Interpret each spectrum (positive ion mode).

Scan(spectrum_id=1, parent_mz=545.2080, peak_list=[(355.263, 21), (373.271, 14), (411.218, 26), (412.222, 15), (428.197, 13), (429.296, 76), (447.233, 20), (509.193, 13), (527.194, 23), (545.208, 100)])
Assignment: Losses from the precursor: H3PO4 to 447.233. RT 4.9 min.

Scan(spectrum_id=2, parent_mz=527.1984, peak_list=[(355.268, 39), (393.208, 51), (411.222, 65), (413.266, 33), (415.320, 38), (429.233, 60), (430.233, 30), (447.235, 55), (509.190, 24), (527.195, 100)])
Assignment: Losses from the precursor: H2O to 509.190. Formula candidates: C23H35N4O6S2+ (score 0.09, explains 70%). RT 4.9 min.

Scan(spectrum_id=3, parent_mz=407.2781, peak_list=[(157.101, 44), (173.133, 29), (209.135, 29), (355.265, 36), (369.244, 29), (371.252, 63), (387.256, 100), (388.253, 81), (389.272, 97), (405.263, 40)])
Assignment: Ion formula C24H39O5+; adduct and structure open. RT 4.9 min.

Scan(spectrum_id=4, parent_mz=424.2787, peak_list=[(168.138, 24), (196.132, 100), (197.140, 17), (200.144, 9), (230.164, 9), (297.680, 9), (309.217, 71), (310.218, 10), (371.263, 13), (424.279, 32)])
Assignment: Ion formula probably C22H38N3O5+. RT 4.9 min.
Peak formulas, by exact mass: m/z 424.279 C22H38N3O5+ (precursor); m/z 309.217 C17H29N2O3+; m/z 230.164 C14H20N3+; m/z 196.132 C11H18NO2+; m/z 168.138 C10H18NO+

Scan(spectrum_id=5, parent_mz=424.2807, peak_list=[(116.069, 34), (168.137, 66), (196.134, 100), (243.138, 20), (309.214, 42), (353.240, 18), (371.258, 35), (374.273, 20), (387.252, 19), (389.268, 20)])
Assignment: Ion formula probably C22H38N3O5+. RT 5.0 min.

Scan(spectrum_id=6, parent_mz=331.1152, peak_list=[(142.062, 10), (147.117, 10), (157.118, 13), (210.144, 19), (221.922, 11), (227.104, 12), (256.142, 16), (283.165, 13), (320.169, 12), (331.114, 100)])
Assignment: Ion formula probably C16H20NaO6+. RT 5.0 min.

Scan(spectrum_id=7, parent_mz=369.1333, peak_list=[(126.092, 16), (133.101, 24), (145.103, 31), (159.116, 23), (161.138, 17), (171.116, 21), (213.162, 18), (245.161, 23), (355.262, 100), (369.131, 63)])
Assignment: By mass alone: 171.116 C13H15+, 159.116 C12H15+, 133.101 C10H13+, 126.092 C7H12NO+. RT 5.0 min.

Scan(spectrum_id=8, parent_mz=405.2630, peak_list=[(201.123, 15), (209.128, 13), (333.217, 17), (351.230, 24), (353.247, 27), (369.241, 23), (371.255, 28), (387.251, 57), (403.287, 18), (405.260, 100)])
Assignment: Ion formula C24H37O5+; adduct and structure open. RT 5.1 min.

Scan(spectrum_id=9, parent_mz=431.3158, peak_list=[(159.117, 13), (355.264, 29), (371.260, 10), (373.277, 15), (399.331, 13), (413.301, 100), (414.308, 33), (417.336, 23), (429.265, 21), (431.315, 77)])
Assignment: Ion formula C27H43O4+; adduct and structure open. A better scan would help confirm this. RT 5.1 min.

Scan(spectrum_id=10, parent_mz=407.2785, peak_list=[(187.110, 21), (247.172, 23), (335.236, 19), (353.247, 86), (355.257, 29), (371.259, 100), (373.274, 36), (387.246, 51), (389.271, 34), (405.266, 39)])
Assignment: Ion C24H39O5+, likely [M+H]+ of C24H38O5; structure open. Much of the strong signal is not assigned to this ion. RT 5.1 min.

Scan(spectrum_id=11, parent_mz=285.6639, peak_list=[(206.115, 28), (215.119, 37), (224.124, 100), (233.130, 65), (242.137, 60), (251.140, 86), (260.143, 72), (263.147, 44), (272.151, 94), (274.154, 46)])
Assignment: No annotation. RT 5.2 min.

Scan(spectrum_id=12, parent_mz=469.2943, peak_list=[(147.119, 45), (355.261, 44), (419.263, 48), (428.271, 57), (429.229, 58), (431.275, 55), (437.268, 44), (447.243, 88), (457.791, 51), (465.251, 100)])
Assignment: Losses from the precursor: CH4O to 437.268. RT 5.2 min.

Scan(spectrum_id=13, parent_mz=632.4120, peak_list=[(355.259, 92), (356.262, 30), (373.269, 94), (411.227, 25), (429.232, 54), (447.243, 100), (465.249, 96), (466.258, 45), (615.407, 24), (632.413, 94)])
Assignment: No annotation. RT 5.2 min.

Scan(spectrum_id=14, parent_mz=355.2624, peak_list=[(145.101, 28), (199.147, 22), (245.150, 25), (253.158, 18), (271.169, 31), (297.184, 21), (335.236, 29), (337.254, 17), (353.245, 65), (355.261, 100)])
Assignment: Ion formula C24H35O2+; adduct and structure open. RT 5.3 min.

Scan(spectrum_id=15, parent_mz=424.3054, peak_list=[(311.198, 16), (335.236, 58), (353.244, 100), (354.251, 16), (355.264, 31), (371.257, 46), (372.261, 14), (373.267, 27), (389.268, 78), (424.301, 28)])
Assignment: Ion formula C24H42NO5+; adduct and structure open. RT 5.3 min.

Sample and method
Sample origin: Mus musculus
Acquired on: maXis
Study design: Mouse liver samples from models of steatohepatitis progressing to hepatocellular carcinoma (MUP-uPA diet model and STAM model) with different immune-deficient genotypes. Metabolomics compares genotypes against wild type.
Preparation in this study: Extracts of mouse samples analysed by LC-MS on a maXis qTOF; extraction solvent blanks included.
This injection: genotype: Iga knockout; model: STAM
Title: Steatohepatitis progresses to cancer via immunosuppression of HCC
